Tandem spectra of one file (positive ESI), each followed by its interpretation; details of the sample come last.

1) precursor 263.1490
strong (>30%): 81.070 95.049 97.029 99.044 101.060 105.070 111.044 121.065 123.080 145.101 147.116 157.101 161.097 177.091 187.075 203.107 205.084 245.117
Best ion formula, uncertain: C12H23O6+. Another ion of the same compound would help confirm this. (p = 0.89). Eluted at 2.7 min.
Assigned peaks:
81.070: C6H9+
95.049: C6H7O+
97.029: C5H5O2+
99.044: C5H7O2+
101.060: C5H9O2+
105.070: C8H9+
111.044: C6H7O2+
121.065: C8H9O+
123.080: C8H11O+
145.101: C11H13+
147.116: C11H15+
161.097: C11H13O+
177.091: C11H13O2+ (CH10O4 lost)

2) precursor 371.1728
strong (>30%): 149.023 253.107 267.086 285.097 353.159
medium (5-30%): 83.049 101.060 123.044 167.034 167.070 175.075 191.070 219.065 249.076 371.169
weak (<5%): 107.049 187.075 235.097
Low-mass fragments fit 167.070 C9H11O3+, 123.044 C7H7O2+, 101.060 C5H9O2+, 83.049 C5H7O+. Eluted at 3.4 min.

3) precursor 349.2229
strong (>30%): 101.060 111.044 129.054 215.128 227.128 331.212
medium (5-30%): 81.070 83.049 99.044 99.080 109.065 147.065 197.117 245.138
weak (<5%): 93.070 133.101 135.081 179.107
Best ion formula, uncertain: C17H33O7+. Another ion of the same compound would help confirm this. (p = 0.67). Eluted at 3.7 min.
Assigned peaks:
81.070: C6H9+
83.049: C5H7O+
99.044: C5H7O2+
99.080: C6H11O+
101.060: C5H9O2+
109.065: C7H9O+
111.044: C6H7O2+
129.054: C6H9O3+
147.065: C6H11O4+
215.128: C11H19O4+
245.138: C12H21O5+
331.212: C17H31O6+ (H2O lost)

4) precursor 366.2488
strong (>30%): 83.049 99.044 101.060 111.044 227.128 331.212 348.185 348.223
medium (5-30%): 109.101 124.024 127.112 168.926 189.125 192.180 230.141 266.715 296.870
The ion is C17H36NO7+. This scan alone may not settle the call. Eluted at 3.7 min.

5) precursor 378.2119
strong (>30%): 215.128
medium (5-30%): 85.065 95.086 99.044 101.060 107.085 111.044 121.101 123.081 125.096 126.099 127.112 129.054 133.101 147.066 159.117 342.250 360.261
Ion C17H32NO8+, likely [M+NH4]+ of C17H28O8; structure open. Class: Carboxylic acids and derivatives. This scan alone may not settle the call. (p = 0.83). Eluted at 4.0 min.
Ranked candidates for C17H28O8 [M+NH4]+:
CC(C)(COC(=O)CCCCC(=O)O)COC(=O)CCCCC(=O)O 0.24
6-[5-(5-carboxypentanoyloxy)pentoxy]-6-oxohexanoic acid, O=C(O)CCCCC(=O)OCCCCCOC(=O)CCCCC(=O)O 0.08
6-[3-(5-carboxypentanoyloxy)pentoxy]-6-oxohexanoic acid, CCC(CCOC(=O)CCCCC(=O)O)OC(=O)CCCCC(=O)O 0.06
6-[4-(5-carboxypentanoyloxy)pentoxy]-6-oxohexanoic acid, CC(CCCOC(=O)CCCCC(=O)O)OC(=O)CCCCC(=O)O 0.03
none of these 0.59
Assigned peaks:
85.065: C5H9O+
95.086: C7H11+
99.044: C5H7O2+
101.060: C5H9O2+
107.085: C8H11+
111.044: C6H7O2+
121.101: C9H13+
123.081: C8H11O+
125.096: C8H13O+
127.112: C8H15O+
129.054: C6H9O3+
133.101: C10H13+
147.066: C6H11O4+
159.117: C12H15+
215.128: C11H19O4+

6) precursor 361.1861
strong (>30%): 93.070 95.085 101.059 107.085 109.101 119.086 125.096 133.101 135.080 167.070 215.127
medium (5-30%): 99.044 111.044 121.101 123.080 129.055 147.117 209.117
Ion C17H29O8+, likely [M+H]+ of C17H28O8; structure open. Class: Carboxylic acids and derivatives. This scan alone may not settle the call. (p = 0.90). Eluted at 4.1 min.
Ranked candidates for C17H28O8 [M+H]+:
CC(C)(COC(=O)CCCCC(=O)O)COC(=O)CCCCC(=O)O 0.42
6-[5-(5-carboxypentanoyloxy)pentoxy]-6-oxohexanoic acid, O=C(O)CCCCC(=O)OCCCCCOC(=O)CCCCC(=O)O 0.09
6-[3-(5-carboxypentanoyloxy)pentoxy]-6-oxohexanoic acid, CCC(CCOC(=O)CCCCC(=O)O)OC(=O)CCCCC(=O)O 0.08
6-[2-(5-carboxypentanoyloxy)pentoxy]-6-oxohexanoic acid, CCCC(COC(=O)CCCCC(=O)O)OC(=O)CCCCC(=O)O 0.05
6-[4-(5-carboxypentanoyloxy)pentoxy]-6-oxohexanoic acid, CC(CCCOC(=O)CCCCC(=O)O)OC(=O)CCCCC(=O)O 0.03
none of these 0.33
Assigned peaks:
93.070: C7H9+
95.085: C7H11+
99.044: C5H7O2+
101.059: C5H9O2+
107.085: C8H11+
109.101: C8H13+
111.044: C6H7O2+
119.086: C9H11+
121.101: C9H13+
123.080: C8H11O+
125.096: C8H13O+
129.055: C6H9O3+
133.101: C10H13+
135.080: C9H11O+
147.117: C11H15+
167.070: C9H11O3+
209.117: C12H17O3+
215.127: C11H19O4+

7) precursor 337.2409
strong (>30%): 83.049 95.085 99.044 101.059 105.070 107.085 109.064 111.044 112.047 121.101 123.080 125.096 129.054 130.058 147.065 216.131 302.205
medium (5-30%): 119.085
Precursor loses H2O + NH3 to 302.205. Low-mass fragments fit 129.054 C6H9O3+, 125.096 C8H13O+, 123.080 C8H11O+, 121.101 C9H13+, 119.085 C9H11+, 111.044 C6H7O2+, 107.085 C8H11+, 105.070 C8H9+, 99.044 C5H7O2+, 95.085 C7H11+, 83.049 C5H7O+. Eluted at 4.1 min.

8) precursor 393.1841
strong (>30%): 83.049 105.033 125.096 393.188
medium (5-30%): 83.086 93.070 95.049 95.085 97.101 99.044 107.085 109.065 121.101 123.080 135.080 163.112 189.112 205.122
Best ion formula, uncertain: C20H29N2O4S+. (p = 0.60). Eluted at 4.3 min.
Assigned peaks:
83.049: C5H7O+
83.086: C6H11+
93.070: C7H9+
95.049: C6H7O+
95.085: C7H11+
97.101: C7H13+
99.044: C5H7O2+
105.033: C7H5O+
107.085: C8H11+
109.065: C7H9O+
121.101: C9H13+
123.080: C8H11O+
125.096: C8H13O+
135.080: C9H11O+
163.112: C11H15O+
189.112: C9H17O4+
205.122: C13H17O2+
393.188: precursor

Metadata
Organism listed for the study: Homo sapiens
Instrument: Q Exactive
Extract: ethanol
Setting: house
Material: surface swab
Title: Homechem LCMS data
Accession: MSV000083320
